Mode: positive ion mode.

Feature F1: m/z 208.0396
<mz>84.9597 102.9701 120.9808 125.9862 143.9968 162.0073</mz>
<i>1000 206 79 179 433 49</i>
Probably not a sample metabolite as such: calcium adduct ion, CaC7H10N3O2+. It comes off at 4.7 min.

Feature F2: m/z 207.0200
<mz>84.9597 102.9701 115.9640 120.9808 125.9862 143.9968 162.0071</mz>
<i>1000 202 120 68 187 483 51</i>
Reads as inorganic or metal-containing ion. It comes off at 5.0 min.

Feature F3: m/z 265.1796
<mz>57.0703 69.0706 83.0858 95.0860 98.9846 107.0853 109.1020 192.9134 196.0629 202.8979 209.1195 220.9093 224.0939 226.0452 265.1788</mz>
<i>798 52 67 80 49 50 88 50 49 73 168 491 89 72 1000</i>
No formula scored well. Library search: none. It comes off at 4.8 min.

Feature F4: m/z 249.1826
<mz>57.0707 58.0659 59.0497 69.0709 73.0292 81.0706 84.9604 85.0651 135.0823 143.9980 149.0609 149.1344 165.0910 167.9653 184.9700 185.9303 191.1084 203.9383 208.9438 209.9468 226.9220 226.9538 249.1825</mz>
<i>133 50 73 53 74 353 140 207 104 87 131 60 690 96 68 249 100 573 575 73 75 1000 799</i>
No formula scored well. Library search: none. It comes off at 4.7 min.

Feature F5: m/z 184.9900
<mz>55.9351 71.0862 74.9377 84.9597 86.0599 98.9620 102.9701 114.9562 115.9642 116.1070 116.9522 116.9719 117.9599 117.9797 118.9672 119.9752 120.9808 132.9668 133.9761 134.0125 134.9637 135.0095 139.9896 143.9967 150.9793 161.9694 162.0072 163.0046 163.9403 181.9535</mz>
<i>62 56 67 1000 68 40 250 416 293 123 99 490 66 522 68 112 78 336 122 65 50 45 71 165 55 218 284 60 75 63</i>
Reads as inorganic or metal-containing ion. It comes off at 4.7 min.

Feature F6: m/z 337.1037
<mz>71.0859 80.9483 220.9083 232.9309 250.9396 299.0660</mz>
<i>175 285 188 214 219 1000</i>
Ranked ion formulas (unconfirmed): C15H17N2O7+ 0.08. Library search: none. It comes off at 4.9 min.

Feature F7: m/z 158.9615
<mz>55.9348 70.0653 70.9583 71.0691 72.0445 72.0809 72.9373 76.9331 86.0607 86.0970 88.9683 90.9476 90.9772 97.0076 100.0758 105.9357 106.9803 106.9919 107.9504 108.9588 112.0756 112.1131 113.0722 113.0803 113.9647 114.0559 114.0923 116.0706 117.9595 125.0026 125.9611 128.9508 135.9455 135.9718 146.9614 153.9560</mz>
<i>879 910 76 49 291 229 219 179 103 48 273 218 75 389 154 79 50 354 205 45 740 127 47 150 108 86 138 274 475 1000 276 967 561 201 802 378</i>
Reads as inorganic or metal-containing ion. It comes off at 4.7 min.

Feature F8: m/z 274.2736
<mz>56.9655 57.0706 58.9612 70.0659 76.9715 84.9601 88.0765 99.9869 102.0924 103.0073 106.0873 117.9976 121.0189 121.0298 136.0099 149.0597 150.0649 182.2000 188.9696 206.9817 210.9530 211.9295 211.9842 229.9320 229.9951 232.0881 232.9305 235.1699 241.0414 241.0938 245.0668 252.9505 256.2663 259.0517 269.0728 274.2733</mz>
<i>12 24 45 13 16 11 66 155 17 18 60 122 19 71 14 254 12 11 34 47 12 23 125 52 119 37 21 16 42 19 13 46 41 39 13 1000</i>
Best ion formula, uncertain: C16H36NO2+. It comes off at 4.7 min.

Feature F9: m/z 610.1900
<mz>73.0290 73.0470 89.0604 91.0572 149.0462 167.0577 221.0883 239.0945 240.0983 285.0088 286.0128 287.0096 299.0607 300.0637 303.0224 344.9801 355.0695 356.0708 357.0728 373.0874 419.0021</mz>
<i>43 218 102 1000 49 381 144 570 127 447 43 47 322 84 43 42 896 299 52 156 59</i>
Reads as siloxane background ion. It comes off at 4.9 min.

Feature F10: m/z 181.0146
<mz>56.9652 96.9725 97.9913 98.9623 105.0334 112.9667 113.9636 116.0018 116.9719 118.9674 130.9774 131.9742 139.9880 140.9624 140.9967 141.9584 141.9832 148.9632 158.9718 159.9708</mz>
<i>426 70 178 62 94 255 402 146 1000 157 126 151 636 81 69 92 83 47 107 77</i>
Reads as inorganic or metal-containing ion. It comes off at 4.8 min.

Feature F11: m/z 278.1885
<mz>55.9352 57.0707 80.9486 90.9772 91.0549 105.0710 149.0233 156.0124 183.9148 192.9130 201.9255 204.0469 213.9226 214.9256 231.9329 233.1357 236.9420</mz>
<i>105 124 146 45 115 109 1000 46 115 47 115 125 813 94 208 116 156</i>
Best ion formula, uncertain: C20H24N+. Much of the strong signal is not assigned to this ion. It comes off at 4.8 min.

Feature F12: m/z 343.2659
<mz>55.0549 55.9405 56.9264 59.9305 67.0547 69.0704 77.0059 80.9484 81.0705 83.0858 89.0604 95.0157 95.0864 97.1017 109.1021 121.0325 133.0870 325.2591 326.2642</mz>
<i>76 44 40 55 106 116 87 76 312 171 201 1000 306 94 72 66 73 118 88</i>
Best ion formula, uncertain: C20H39O2S+. It comes off at 4.9 min.
Structure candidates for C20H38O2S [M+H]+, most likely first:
  CCCCCC=CCC=CCCCCCCCCS(=O)CCO (in silico) (16%)
  none of these (84%)

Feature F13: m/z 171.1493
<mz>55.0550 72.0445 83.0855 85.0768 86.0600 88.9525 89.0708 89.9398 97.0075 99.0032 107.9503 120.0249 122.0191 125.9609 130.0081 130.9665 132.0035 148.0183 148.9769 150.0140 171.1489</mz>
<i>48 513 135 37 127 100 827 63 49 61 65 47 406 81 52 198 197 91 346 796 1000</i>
No formula scored well. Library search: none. It comes off at 4.9 min.

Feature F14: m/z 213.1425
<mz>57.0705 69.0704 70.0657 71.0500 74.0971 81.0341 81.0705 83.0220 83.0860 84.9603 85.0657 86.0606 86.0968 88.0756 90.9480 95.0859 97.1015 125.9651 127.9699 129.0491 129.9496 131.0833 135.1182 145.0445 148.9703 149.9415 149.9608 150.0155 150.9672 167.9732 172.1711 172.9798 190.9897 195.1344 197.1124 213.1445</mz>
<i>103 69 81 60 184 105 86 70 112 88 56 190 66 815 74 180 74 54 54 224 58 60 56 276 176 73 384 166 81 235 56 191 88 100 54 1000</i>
No formula scored well. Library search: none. It comes off at 4.7 min.

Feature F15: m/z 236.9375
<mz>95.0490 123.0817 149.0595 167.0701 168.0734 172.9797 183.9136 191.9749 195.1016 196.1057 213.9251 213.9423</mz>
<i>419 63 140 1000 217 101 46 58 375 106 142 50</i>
Reads as inorganic or metal-containing ion. This scan alone may not settle the call. It comes off at 4.8 min.

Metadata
Instrument: Q Exactive
Preparation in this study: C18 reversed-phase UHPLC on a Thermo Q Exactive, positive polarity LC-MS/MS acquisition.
Method: C18 RP-UHPLC, positive mode, Q Exactive
Run type: pooled QC
Project: ONR HumanStudy
Keywords: Sleep
Repository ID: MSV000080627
